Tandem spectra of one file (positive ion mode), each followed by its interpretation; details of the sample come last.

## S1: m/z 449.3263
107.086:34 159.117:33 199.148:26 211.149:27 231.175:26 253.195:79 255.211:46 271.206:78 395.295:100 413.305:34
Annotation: Losses from the precursor: 2 H2O to 413.305, 3 H2O to 395.295. Fragments with one fitting formula: 159.117 C12H15+, 107.086 C8H11+. No confident formula. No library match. Retention 239 s.

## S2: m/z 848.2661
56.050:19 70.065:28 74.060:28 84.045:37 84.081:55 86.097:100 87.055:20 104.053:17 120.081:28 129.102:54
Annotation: Fragments with one fitting formula: 129.102 C6H13N2O+, 120.081 C8H10N+, 87.055 C3H7N2O+, 86.097 C5H12N+, 84.081 C5H10N+, 84.045 C4H6NO+, 74.060 C3H8NO+, 70.065 C4H8N+, 56.050 C3H6N+. No confident formula. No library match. Retention 243 s.

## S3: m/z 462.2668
126.022:100[C2H8NO3S+] 159.117:20[C12H15+] 199.148:21[C15H19+] 208.064:26[C7H14NO4S+] 209.133:34[C16H17+] 213.164:20[C16H21+] 227.143:31[C16H19O+] 319.242:41[C24H31+] 337.253:74[C24H33O+] 462.268:66[C26H40NO4S+ precursor]
Annotation: Ion formula probably C26H40NO4S+. Retention 245 s.

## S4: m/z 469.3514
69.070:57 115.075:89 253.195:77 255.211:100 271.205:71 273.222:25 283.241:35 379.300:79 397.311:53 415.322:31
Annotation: Candidate ion formulas, none certain: C27H49O6+ (80% of fragment height). Top candidate: [M+H]+ of C27H48O6. Under C27H49O6+: fragments: 415.322 C27H43O3+, 397.311 C27H41O2+, 379.300 C27H39O+, 255.211 C19H27+, 253.195 C19H25+, 115.075 C6H11O2+, 69.070 C5H9+. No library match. Retention 251 s.

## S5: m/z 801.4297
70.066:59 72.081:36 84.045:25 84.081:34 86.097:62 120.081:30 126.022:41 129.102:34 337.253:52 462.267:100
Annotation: Fragments with one fitting formula: 129.102 C6H13N2O+, 120.081 C8H10N+, 86.097 C5H12N+, 84.081 C5H10N+, 84.045 C4H6NO+, 72.081 C4H10N+, 70.066 C4H8N+. No confident formula. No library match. Retention 253 s.

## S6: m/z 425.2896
59.050:13[C3H7O+] 135.117:16[C10H15+] 159.117:21[C12H15+] 173.133:15[C13H17+] 253.196:34 255.211:100 283.242:18[C21H31+] 335.237:13[C24H31O+] 353.248:63[C24H33O2+] 371.259:77[C24H35O3+]
Annotation: C24H41O6+; most likely C24H40O6 as [M+H]+. No structure assigned. Retention 254 s.

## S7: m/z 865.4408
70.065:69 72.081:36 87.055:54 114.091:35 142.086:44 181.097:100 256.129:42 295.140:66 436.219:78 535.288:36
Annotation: Fragments with one fitting formula: 142.086 C7H12NO2+, 114.091 C6H12NO+, 87.055 C3H7N2O+, 72.081 C4H10N+, 70.065 C4H8N+. No confident formula. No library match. Retention 255 s.

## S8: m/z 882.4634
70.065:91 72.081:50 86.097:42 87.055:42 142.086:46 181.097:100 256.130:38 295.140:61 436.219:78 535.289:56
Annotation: Fragments with one fitting formula: 142.086 C7H12NO2+, 87.055 C3H7N2O+, 86.097 C5H12N+, 72.081 C4H10N+, 70.065 C4H8N+. No confident formula. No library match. Retention 255 s.

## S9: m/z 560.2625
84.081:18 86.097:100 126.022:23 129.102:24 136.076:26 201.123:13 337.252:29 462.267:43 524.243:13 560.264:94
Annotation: Losses from the precursor: 2 H2O to 524.243. Fragments with one fitting formula: 136.076 C8H10NO+, 129.102 C6H13N2O+, 86.097 C5H12N+, 84.081 C5H10N+. No confident formula. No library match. Retention 256 s.

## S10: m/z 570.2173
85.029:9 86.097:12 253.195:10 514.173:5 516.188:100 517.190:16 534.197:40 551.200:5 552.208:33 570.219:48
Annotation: Losses from the precursor: H2O to 552.208, 2 H2O to 534.197, 3 H2O to 516.188. Fragments with one fitting formula: 86.097 C5H12N+, 85.029 C4H5O2+. No confident formula. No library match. Retention 257 s.

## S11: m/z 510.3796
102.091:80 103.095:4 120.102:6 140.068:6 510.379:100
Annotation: Fragments with one fitting formula: 120.102 C5H14NO2+, 102.091 C5H12NO+. No confident formula. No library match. Retention 257 s.

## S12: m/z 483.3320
101.060:27[C5H9O2+] 126.022:100 201.164:25[C15H21+] 208.064:23 253.195:48[C19H25+] 255.211:46[C19H27+] 339.268:29[C24H35O+] 411.290:61[C27H39O3+] 464.283:67 465.285:46
Annotation: C27H47O7+; most likely C27H46O7 as [M+H]+. No structure assigned. A better scan would help confirm this. Retention 258 s.

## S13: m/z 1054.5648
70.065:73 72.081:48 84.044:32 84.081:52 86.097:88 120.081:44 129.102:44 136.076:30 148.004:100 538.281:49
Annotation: Fragments with one fitting formula: 136.076 C8H10NO+, 129.102 C6H13N2O+, 120.081 C8H10N+, 86.097 C5H12N+, 84.081 C5H10N+, 84.044 C4H6NO+, 72.081 C4H10N+, 70.065 C4H8N+. No confident formula. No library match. Retention 259 s.

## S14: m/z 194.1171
58.066:17[C3H8N+] 89.060:5 107.049:3[C7H7O+] 135.044:55[C8H7O2+] 194.118:100[C11H16NO2+ precursor]
Annotation: [M]+ of C11H16NO2; best candidate, uncertain: (4-carboxyphenyl)methyl-trimethylazanium, C[N+](C)(C)Cc1ccc(C(=O)O)cc1. Retention 260 s.
Ranked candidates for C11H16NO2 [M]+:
0.58 (4-carboxyphenyl)methyl-trimethylazanium, C[N+](C)(C)Cc1ccc(C(=O)O)cc1
0.06 (3-carboxyphenyl)methyl-trimethylazanium, C[N+](C)(C)Cc1cccc(C(=O)O)c1
0.36 none of these

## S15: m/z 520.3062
128.018:2 148.004:6 289.178:3[C16H26NaO3+] 338.256:1 357.241:5[C21H34NaO3+] 456.309:31[C26H43NNaO4+] 457.312:4 465.270:2[C26H41O5S+] 502.260:1 520.307:100[C27H47NNaO5S+ precursor]
Annotation: C27H47NNaO5S+; most likely C27H47NO5S as [M+Na]+. No structure assigned. Class: Steroids and steroid derivatives. Retention 260 s.

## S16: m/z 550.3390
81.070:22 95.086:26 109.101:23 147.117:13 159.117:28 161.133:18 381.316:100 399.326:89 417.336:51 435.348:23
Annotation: Composition C27H52NO8S+; not identified further. Retention 261 s.

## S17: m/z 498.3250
108.048:80[C3H10NOS+] 126.022:69[C2H8NO3S+] 209.133:31[C16H17+] 213.164:18[C16H21+] 227.144:25[C16H19O+] 319.242:49[C24H31+] 337.253:100[C24H33O+] 380.295:53[C26H38NO+] 444.294:40[C27H42NO2S+] 462.263:56
Annotation: [M+H]+ of C27H47NO5S; best candidate, uncertain: CC(CCC(=O)NCCS(C)=O)C1CCC2C3C(O)CC4CC(O)CCC4(C)C3CC(O)C12C. Class: Steroids and steroid derivatives. Retention 262 s.
Ranked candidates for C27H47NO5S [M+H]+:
0.69 CC(CCC(=O)NCCS(C)=O)C1CCC2C3C(O)CC4CC(O)CCC4(C)C3CC(O)C12C
0.31 none of these

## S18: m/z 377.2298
315.192:1[C18H28NaO3+] 341.210:1 359.220:15[C20H32NaO4+] 360.222:1 377.230:100[C20H34NaO5+ precursor]
Annotation: [M+Na]+ of C20H34O5; best candidate, uncertain: dinoprost, CCCCCC(O)C=CC1C(O)CC(O)C1CC=CCCCC(=O)O. Class: Fatty Acyls. Retention 264 s.
Ranked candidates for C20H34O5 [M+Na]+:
0.68 dinoprost, CCCCCC(O)C=CC1C(O)CC(O)C1CC=CCCCC(=O)O
0.05 5-F2c-IsoP, CCCCCC=CCC1C(O)CC(O)C1C=CC(O)CCCC(=O)O
0.04 CCCCCC1C(=O)CC(O)C1C=CC(O)CCCCCCC(=O)O
0.04 CCC(O)C=CC1C(O)CC(O)C1CC=CCCCCCCC(=O)O
0.19 none of these

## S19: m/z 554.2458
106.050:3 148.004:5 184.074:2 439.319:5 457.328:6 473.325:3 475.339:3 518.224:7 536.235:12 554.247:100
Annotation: Losses from the precursor: H2O to 536.235, 2 H2O to 518.224. Fragments with one fitting formula: 106.050 C3H8NO3+. No confident formula. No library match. Retention 265 s.

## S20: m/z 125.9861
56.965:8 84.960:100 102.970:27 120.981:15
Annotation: Likely calcium adduct ion: CaC3H4NO2+. Retention 267 s.

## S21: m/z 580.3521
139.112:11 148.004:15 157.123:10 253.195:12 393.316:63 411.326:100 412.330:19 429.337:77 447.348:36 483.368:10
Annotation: Fragments with one fitting formula: 157.123 C9H17O2+. No confident formula. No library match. Retention 269 s.

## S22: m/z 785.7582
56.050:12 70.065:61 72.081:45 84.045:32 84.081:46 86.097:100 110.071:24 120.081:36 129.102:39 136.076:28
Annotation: Fragments with one fitting formula: 136.076 C8H10NO+, 129.102 C6H13N2O+, 120.081 C8H10N+, 110.071 C5H8N3+, 86.097 C5H12N+, 84.081 C5H10N+, 84.045 C4H6NO+, 72.081 C4H10N+, 70.065 C4H8N+, 56.050 C3H6N+. No confident formula. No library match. Retention 272 s.

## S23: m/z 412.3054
159.117:5[C12H15+] 171.117:4[C13H15+] 213.128:4[C15H17O+] 213.164:5[C16H21+] 231.138:4 281.226:6[C21H29+] 323.237:11[C23H31O+] 341.248:100[C23H33O2+] 342.251:12 359.259:29[C23H35O3+]
Annotation: [M+NH4]+ of C23H38O5; best candidate, uncertain: Norcholic acid, CC(CC(=O)O)C1CCC2C3C(O)CC4CC(O)CCC4(C)C3CC(O)C12C. Retention 274 s.
Ranked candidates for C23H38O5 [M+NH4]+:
0.53 Norcholic acid, CC(CC(=O)O)C1CCC2C3C(O)CC4CC(O)CCC4(C)C3CC(O)C12C
0.08 CC(CCC(=O)O)C1CCC2C1C(O)CC1C2C(O)CC2CC(O)CCC21C
0.05 CC(CCC(=O)O)C1CCC2C3C(O)CC4CC(O)CCC4C3CC(O)C12C
0.04 Noravicholic acid, CC(CC(=O)O)C1C(O)CC2C3C(O)CC4CC(O)CCC4(C)C3CCC21C
0.04 CC(CCC(=O)O)C1C(O)CC2C1CCC1C2C(O)CC2CC(O)CCC21C
0.26 none of these

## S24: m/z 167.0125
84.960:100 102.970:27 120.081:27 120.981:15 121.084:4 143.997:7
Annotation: Likely calcium adduct ion: CaC5H7N2O2+. Retention 275 s.

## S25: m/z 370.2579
117.070:36[C9H9+] 131.086:45[C10H11+] 163.076:63[C10H11O2+] 169.101:32[C13H13+] 173.133:78[C13H17+] 187.148:38[C14H19+] 215.143:34 233.154:100 299.200:88[C20H27O2+] 317.210:51[C20H29O3+]
Annotation: Composition C20H36NO5+; not identified further. Retention 277 s.

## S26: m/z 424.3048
235.148:16 245.154:16 253.158:13 271.169:26 317.226:21 335.237:46[C24H31O+] 353.248:100[C24H33O2+] 354.251:12 371.258:34[C24H35O3+] 389.269:21[C24H37O4+]
Annotation: [M+NH4]+ of C24H38O5; best candidate, uncertain: 7-Ketodeoxycholic acid, CC(CCC(=O)O)C1CCC2C3C(=O)CC4CC(O)CCC4(C)C3CC(O)C12C. Class: Steroids and steroid derivatives. Retention 277 s.
Ranked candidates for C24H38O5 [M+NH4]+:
0.67 7-Ketodeoxycholic acid, CC(CCC(=O)O)C1CCC2C3C(=O)CC4CC(O)CCC4(C)C3CC(O)C12C
0.33 none of these

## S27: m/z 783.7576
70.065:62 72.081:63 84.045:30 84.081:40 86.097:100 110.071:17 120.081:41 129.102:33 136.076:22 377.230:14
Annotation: Fragments with one fitting formula: 136.076 C8H10NO+, 129.102 C6H13N2O+, 120.081 C8H10N+, 110.071 C5H8N3+, 86.097 C5H12N+, 84.081 C5H10N+, 84.045 C4H6NO+, 72.081 C4H10N+, 70.065 C4H8N+. No confident formula. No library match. Retention 278 s.

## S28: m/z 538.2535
86.097:2[C5H12N+] 132.102:2[C6H14NO2+] 148.004:7 386.315:2 413.261:2 469.243:2[C28H33F2NO3+•] 502.233:13[C30H30F2N3O2+] 503.243:2 520.241:20[C30H32F2N3O3+] 538.250:100[C30H34F2N3O4+ precursor]
Annotation: Ion formula probably C30H34F2N3O4+. A better scan would help confirm this. Retention 280 s.
Ranked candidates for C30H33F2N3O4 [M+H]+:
0.06 CC(C)(O)c1ccc(CN2CCC(c3ccc4ncc(C5CCC(=O)NC5=O)cc4c3F)C(C)(O)C2)cc1F
0.04 Cc1cccc(C(F)F)c1Oc1ccc(C(C)(C)O)cc1-c1cn(C)c(=O)c2[nH]c(C(=O)NC(C)(C)C)cc12
0.90 none of these

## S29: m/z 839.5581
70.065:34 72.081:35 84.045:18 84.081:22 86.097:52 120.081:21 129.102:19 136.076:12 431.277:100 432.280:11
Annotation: Fragments with one fitting formula: 136.076 C8H10NO+, 129.102 C6H13N2O+, 120.081 C8H10N+, 86.097 C5H12N+, 84.081 C5H10N+, 84.045 C4H6NO+, 72.081 C4H10N+, 70.065 C4H8N+. No confident formula. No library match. Retention 282 s.

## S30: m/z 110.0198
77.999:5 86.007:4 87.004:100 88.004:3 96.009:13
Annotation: Likely magnesium adduct ion: MgC2H4N3O+. A better scan would help confirm this. Retention 291 s.
